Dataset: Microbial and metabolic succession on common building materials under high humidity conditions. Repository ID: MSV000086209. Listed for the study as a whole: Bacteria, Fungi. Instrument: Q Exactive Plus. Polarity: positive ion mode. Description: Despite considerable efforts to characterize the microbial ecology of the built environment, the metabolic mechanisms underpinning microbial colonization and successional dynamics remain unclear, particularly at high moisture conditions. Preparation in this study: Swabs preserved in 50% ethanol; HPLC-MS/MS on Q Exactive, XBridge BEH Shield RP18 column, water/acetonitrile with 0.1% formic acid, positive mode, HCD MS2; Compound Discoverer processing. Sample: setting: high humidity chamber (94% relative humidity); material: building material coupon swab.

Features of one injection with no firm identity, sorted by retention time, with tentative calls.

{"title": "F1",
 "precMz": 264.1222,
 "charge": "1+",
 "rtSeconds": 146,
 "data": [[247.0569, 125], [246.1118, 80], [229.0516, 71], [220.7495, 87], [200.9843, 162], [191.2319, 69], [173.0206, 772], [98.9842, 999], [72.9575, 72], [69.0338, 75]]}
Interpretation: Ion formula probably C14H18NO4+. Much of the strong signal is not assigned to this ion.

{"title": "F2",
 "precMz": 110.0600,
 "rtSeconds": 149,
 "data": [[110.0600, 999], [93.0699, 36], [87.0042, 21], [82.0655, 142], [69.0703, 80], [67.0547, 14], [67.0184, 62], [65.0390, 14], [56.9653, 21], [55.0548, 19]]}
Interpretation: Ion formula probably C6H8NO+.
Fragment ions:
- 110.0600: C6H8NO+ (precursor)
- 82.0655: C5H8N+ loss of CO
- 67.0547: C5H7+ loss of HNCO
- 67.0184: C4H3O+ loss of C2H5N
- 65.0390: C5H5+ loss of CH3NO
- 55.0548: C4H7+ loss of C2HNO

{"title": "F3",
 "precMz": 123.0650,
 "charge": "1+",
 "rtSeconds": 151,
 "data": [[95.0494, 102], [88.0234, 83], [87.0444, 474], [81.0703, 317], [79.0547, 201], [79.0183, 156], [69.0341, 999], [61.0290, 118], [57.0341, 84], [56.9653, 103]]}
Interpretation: [M+H]+ of C4H10O4; best candidate, uncertain: Erythritol, OCC(O)C(O)CO.
Candidates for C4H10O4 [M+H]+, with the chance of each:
- Erythritol, OCC(O)C(O)CO, p=0.57
- butane-1,2,2,4-tetrol, OCCC(O)(O)CO, p=0.03
- not listed, p=0.40
Fragment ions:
- 87.0444: C4H7O2+ loss of 2 H2O
- 69.0341: C4H5O+ loss of 3 H2O
- 61.0290: C2H5O2+ loss of C2H6O2
- 57.0341: C3H5O+ loss of CH6O3
